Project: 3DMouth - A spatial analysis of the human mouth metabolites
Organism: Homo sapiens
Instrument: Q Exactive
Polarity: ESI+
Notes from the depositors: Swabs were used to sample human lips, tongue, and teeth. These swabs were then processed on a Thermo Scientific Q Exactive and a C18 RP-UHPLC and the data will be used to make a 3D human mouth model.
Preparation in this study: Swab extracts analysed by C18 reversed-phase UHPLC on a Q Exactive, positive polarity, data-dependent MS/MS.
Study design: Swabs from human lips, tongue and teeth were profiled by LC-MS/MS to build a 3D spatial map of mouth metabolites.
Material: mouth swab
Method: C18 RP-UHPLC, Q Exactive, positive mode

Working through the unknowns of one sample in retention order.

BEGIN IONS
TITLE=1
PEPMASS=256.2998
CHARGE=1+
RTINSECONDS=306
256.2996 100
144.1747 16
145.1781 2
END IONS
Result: The ion is C17H38N+. Likely class: Organonitrogen compounds. (p = 1.00).
Peak assignments: 144.1747 C9H22N+; 256.2996 precursor

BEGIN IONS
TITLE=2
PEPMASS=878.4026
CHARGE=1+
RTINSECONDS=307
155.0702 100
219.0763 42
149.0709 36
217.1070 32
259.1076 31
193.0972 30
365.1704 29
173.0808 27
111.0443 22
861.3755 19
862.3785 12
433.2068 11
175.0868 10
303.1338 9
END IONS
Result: Ion formula probably C41H60N5O16+. (p = 0.58).
Peak assignments: 111.0443 C6H7O2+; 149.0709 C8H9N2O+; 173.0808 C8H13O4+; 175.0868 C10H11N2O+; 193.0972 C10H13N2O2+; 861.3755 C41H57N4O16+ (loss of NH3); 862.3785 C40H56N5O16+ (loss of CH4)

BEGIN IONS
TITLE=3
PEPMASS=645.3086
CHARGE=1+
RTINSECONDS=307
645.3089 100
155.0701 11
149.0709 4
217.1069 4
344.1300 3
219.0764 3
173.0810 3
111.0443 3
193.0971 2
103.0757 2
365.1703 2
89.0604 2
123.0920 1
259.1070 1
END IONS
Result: C29H50NaO14+; most likely C29H50O14 as [M+Na]+. No structure assigned. This ion alone may not settle the call. (p = 0.84).
Peak assignments: 89.0604 C4H9O2+; 103.0757 C5H11O2+; 111.0443 C6H7O2+; 645.3089 precursor

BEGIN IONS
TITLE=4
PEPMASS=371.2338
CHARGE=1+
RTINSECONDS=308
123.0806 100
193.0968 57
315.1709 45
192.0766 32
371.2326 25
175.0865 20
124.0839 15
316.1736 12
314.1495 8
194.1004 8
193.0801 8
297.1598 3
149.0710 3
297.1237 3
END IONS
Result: C22H31N2O3+; most likely C22H30N2O3 as [M+H]+. No structure assigned. (p = 0.89).
Peak assignments: 123.0806 C8H11O+; 175.0865 C10H11N2O+; 193.0968 C10H13N2O2+; 315.1709 C18H23N2O3+ (loss of C4H8); 371.2326 precursor

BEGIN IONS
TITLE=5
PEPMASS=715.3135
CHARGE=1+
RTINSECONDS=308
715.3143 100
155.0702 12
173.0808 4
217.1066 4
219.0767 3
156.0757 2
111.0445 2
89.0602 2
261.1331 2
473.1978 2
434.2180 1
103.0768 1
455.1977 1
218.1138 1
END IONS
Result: C32H52NaO16+; most likely C32H52O16 as [M+Na]+. No structure assigned. Likely class: Carboxylic acids and derivatives. This ion alone may not settle the call. (p = 0.90).
Peak assignments: 89.0602 C4H9O2+; 103.0768 C5H11O2+; 111.0445 C6H7O2+; 455.1977 C22H31O10+; 473.1978 C20H34NaO11+; 715.3143 precursor

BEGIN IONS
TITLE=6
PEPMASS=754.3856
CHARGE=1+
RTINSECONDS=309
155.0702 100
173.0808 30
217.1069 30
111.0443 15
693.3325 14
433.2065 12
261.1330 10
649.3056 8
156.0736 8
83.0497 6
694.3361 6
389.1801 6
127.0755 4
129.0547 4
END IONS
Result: C34H60NO17+; most likely C34H56O17 as [M+NH4]+. No structure assigned. (p = 0.84).
Peak assignments: 83.0497 C5H7O+; 111.0443 C6H7O2+; 127.0755 C7H11O2+; 129.0547 C6H9O3+; 173.0808 C8H13O4+; 217.1069 C10H17O5+; 261.1330 C12H21O6+; 433.2065 C20H33O10+; 649.3056 C30H49O15+; 693.3325 C32H53O16+ (loss of C2H7NO)

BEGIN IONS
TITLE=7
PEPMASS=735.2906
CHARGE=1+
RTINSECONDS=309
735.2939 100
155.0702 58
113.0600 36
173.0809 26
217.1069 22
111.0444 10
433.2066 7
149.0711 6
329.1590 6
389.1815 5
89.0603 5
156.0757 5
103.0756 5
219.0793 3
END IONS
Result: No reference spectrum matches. No formula scored well. By mass alone: 89.0603 C4H9O2+.

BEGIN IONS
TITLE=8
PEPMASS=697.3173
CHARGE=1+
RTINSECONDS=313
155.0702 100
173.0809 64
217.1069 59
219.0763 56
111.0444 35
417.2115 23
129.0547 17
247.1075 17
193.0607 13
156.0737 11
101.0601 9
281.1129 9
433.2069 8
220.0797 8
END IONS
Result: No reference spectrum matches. No formula scored well.

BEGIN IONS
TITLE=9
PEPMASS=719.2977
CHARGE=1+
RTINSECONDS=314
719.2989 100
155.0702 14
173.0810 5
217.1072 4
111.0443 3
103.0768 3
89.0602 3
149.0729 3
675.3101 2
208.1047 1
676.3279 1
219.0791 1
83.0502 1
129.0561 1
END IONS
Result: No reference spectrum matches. Formula candidates: C30H47N4O16+ (93% of fragment height). Precursor loses CO2 to 675.3101. By mass alone: 89.0602 C4H9O2+.

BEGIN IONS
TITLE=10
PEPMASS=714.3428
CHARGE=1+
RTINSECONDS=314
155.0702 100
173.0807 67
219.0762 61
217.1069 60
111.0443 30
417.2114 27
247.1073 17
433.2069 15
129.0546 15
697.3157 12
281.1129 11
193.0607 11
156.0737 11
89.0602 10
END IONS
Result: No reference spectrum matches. No formula scored well. Precursor loses NH3 to 697.3157. By mass alone: 89.0602 C4H9O2+.

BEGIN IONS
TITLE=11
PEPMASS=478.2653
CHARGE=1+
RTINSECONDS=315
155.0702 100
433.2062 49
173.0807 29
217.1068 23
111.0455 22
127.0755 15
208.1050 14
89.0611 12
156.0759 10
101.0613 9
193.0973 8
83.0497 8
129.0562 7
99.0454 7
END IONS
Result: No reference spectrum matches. Formula candidates: C22H40NO10+ (91% of fragment height). By mass alone: 89.0611 C4H9O2+.

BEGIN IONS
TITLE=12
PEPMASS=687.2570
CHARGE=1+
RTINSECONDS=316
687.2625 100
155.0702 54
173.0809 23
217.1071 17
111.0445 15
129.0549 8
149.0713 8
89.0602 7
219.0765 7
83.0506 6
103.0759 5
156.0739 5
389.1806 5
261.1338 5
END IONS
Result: C30H48KO15+; most likely C30H48O15 as [M+K]+. No structure assigned. This ion alone may not settle the call. (p = 0.70).
Peak assignments: 83.0506 C5H7O+; 89.0602 C4H9O2+; 103.0759 C5H11O2+; 111.0445 C6H7O2+; 129.0549 C6H9O3+; 173.0809 C8H13O4+; 217.1071 C10H17O5+; 261.1338 C12H21O6+; 389.1806 C18H29O9+; 687.2625 precursor

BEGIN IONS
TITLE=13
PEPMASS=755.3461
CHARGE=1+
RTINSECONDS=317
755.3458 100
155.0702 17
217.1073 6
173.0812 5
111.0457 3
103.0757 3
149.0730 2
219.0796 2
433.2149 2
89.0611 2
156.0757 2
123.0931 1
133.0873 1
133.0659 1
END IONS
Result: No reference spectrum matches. No formula scored well. By mass alone: 123.0931 C7H11N2+, 89.0611 C4H9O2+.

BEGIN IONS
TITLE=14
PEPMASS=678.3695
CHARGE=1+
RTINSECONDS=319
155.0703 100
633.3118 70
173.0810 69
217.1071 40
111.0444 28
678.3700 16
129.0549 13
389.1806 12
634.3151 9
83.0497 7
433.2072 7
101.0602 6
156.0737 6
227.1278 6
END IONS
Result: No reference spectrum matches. Formula candidates: C32H56NO14+ (91% of fragment height). Precursor loses C2H7N to 633.3118.

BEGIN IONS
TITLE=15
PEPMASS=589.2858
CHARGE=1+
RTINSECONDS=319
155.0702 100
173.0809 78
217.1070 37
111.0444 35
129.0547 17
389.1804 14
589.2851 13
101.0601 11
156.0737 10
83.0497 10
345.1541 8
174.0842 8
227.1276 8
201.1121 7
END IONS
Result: Ion formula probably C28H45O13+. (p = 0.85).
Peak assignments: 83.0497 C5H7O+; 101.0601 C5H9O2+; 111.0444 C6H7O2+; 129.0547 C6H9O3+; 173.0809 C8H13O4+; 201.1121 C10H17O4+; 217.1070 C10H17O5+; 227.1276 C12H19O4+; 345.1541 C16H25O8+; 389.1804 C18H29O9+; 589.2851 precursor

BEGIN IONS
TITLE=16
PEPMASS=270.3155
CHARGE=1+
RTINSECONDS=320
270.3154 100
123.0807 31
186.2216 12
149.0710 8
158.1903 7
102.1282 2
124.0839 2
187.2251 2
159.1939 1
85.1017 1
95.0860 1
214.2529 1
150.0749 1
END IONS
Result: The ion is C18H40N+.

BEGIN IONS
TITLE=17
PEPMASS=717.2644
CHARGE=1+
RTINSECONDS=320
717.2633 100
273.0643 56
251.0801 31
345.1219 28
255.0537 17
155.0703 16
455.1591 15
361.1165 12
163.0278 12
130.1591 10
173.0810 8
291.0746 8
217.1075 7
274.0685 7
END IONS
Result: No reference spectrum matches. No formula scored well. By mass alone: 130.1591 C8H20N+.

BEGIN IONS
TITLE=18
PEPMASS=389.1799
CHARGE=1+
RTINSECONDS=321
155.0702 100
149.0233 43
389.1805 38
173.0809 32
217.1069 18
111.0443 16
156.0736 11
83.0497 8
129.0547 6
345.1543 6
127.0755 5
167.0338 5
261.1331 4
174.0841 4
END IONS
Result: Tentatively 1,4,7,14,17-pentaoxacyclotricosane-8,13,18,23-tetrone, O=C1CCCCC(=O)OCCOC(=O)CCCCC(=O)OCCOCCO1 (C18H28O9, [M+H]+). (p = 0.65).
Chance of each structure for C18H28O9 [M+H]+: 1,4,7,14,17-pentaoxacyclotricosane-8,13,18,23-tetrone, O=C1CCCCC(=O)OCCOC(=O)CCCCC(=O)OCCOCCO1 (0.65); other (0.35)
Peak assignments: 83.0497 C5H7O+; 111.0443 C6H7O2+; 127.0755 C7H11O2+; 129.0547 C6H9O3+; 149.0233 C8H5O3+; 167.0338 C8H7O4+; 173.0809 C8H13O4+; 217.1069 C10H17O5+; 261.1331 C12H21O6+; 345.1543 C16H25O8+ (loss of C2H4O); 389.1805 precursor

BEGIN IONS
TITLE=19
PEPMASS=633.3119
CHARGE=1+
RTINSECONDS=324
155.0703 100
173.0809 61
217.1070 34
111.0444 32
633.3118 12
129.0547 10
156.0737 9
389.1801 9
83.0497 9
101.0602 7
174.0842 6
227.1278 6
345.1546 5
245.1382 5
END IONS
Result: Ion formula probably C30H49O14+. (p = 0.69).
Peak assignments: 83.0497 C5H7O+; 101.0602 C5H9O2+; 111.0444 C6H7O2+; 129.0547 C6H9O3+; 173.0809 C8H13O4+; 217.1070 C10H17O5+; 227.1278 C12H19O4+; 245.1382 C12H21O5+; 345.1546 C16H25O8+; 389.1801 C18H29O9+; 633.3118 precursor

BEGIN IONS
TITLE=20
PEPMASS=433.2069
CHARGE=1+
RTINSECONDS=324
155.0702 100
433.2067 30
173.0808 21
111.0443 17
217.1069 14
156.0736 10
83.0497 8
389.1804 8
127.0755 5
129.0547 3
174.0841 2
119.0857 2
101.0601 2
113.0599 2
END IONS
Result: Tentatively 1,4,7,14,17,20-hexaoxacyclohexacosane-8,13,21,26-tetrone, O=C1CCCCC(=O)OCCOCCOC(=O)CCCCC(=O)OCCOCCO1 (C20H32O10, [M+H]+). Likely class: Carboxylic acids and derivatives. (p = 0.67).
Chance of each structure for C20H32O10 [M+H]+: 1,4,7,14,17,20-hexaoxacyclohexacosane-8,13,21,26-tetrone, O=C1CCCCC(=O)OCCOCCOC(=O)CCCCC(=O)OCCOCCO1 (0.67); other (0.33)
Peak assignments: 83.0497 C5H7O+; 111.0443 C6H7O2+; 127.0755 C7H11O2+; 173.0808 C8H13O4+; 217.1069 C10H17O5+; 389.1804 C18H29O9+ (loss of C2H4O); 433.2067 precursor

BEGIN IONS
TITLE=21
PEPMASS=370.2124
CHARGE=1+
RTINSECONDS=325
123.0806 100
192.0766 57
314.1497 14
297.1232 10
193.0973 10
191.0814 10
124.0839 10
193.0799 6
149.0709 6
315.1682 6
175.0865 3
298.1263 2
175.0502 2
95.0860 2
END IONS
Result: C21H28N3O3+; most likely C21H27N3O3 as [M+H]+. No structure assigned. (p = 0.86).
Peak assignments: 123.0806 C8H11O+; 149.0709 C8H9N2O+; 191.0814 C10H11N2O2+; 192.0766 C9H10N3O2+; 193.0973 C10H13N2O2+; 297.1232 C17H17N2O3+ (loss of C4H11N); 314.1497 C17H20N3O3+ (loss of C4H8)

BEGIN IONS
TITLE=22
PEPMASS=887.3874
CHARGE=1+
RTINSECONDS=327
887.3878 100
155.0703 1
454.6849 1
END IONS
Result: Ion formula probably C40H64NaO20+. This scan alone may not settle the call. (p = 0.70)

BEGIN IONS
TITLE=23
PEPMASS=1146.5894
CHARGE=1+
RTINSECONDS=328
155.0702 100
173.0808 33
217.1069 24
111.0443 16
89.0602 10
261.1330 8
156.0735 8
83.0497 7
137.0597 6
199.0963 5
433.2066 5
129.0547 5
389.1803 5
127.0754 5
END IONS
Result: C52H92NO26+; most likely C26H44O13 as [2M+NH4]+. No structure assigned. Likely class: Carboxylic acids and derivatives. This ion alone may not settle the call. (p = 0.77).
Peak assignments: 83.0497 C5H7O+; 89.0602 C4H9O2+; 111.0443 C6H7O2+; 127.0754 C7H11O2+; 129.0547 C6H9O3+; 137.0597 C8H9O2+; 173.0808 C8H13O4+; 199.0963 C10H15O4+; 217.1069 C10H17O5+; 261.1330 C12H21O6+

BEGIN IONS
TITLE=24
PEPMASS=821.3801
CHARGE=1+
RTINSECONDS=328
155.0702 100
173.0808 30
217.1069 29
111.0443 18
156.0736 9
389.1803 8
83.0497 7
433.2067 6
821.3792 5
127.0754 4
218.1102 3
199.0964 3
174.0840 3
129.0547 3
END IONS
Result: Ion formula probably C38H61O19+. (p = 0.58).
Chance of each structure for C38H60O19 [M+H]+: O=C1CCCCC(=O)OCCOCCOC(=O)CCCCC(=O)OCCOC(=O)CCCCC(=O)OCCOCCOC(=O)CCCCC(=O)OCCOCCO1 (in silico) (0.18); other (0.82)
Peak assignments: 83.0497 C5H7O+; 111.0443 C6H7O2+; 173.0808 C8H13O4+; 217.1069 C10H17O5+; 821.3792 precursor

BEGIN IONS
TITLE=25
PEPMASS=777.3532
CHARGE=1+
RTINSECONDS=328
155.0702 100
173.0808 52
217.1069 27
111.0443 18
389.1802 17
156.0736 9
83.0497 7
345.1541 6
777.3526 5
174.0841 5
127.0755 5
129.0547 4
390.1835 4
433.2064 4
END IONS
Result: C36H57O18+; most likely C18H28O9 as [2M+H]+. No structure assigned. This ion alone may not settle the call. (p = 0.77).
Peak assignments: 83.0497 C5H7O+; 111.0443 C6H7O2+; 127.0755 C7H11O2+; 129.0547 C6H9O3+; 173.0808 C8H13O4+; 217.1069 C10H17O5+; 345.1541 C16H25O8+; 777.3526 precursor

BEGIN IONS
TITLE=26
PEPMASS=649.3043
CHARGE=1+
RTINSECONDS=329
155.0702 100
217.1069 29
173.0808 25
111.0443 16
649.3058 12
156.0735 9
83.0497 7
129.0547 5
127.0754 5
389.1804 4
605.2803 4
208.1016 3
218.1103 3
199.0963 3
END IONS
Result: Ion formula probably C30H49O15+. (p = 0.66).
Chance of each structure for C30H48O15 [M+H]+: O=C1CCCCC(=O)OCCOCCOC(=O)CCCCC(=O)OCCOCCOC(=O)CCCCC(=O)OCCOCCO1 (in silico) (0.22); other (0.78)
Peak assignments: 83.0497 C5H7O+; 111.0443 C6H7O2+; 127.0754 C7H11O2+; 129.0547 C6H9O3+; 173.0808 C8H13O4+; 217.1069 C10H17O5+; 389.1804 C18H29O9+; 649.3058 precursor

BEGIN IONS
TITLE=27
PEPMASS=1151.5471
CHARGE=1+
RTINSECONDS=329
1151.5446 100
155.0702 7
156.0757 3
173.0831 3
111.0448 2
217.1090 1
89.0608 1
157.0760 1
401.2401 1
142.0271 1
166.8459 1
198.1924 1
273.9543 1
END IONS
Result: C52H88NaO26+; most likely C26H44O13 as [2M+Na]+. No structure assigned. Likely class: Carboxylic acids and derivatives. This ion alone may not settle the call. (p = 0.82).
Peak assignments: 89.0608 C4H9O2+; 111.0448 C6H7O2+; 173.0831 C8H13O4+; 217.1090 C10H17O5+; 401.2401 C17H37O10+; 1151.5446 precursor

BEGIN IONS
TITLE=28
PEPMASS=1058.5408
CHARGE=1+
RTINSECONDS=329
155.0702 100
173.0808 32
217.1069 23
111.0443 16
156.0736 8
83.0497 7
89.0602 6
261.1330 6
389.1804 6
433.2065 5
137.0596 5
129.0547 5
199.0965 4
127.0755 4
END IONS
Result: Ion formula probably C48H84NO24+. (p = 0.53).
Peak assignments: 83.0497 C5H7O+; 89.0602 C4H9O2+; 111.0443 C6H7O2+; 127.0755 C7H11O2+; 129.0547 C6H9O3+; 137.0596 C8H9O2+; 173.0808 C8H13O4+; 199.0965 C10H15O4+; 217.1069 C10H17O5+; 261.1330 C12H21O6+

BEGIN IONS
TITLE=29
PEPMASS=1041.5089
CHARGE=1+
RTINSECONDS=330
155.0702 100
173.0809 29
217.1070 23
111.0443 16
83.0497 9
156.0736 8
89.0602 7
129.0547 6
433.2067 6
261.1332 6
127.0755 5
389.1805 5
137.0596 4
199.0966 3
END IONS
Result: Ion formula probably C48H81O24+. This ion alone may not settle the call. (p = 0.78).
Peak assignments: 83.0497 C5H7O+; 89.0602 C4H9O2+; 111.0443 C6H7O2+; 127.0755 C7H11O2+; 129.0547 C6H9O3+; 173.0809 C8H13O4+; 217.1070 C10H17O5+; 261.1332 C12H21O6+
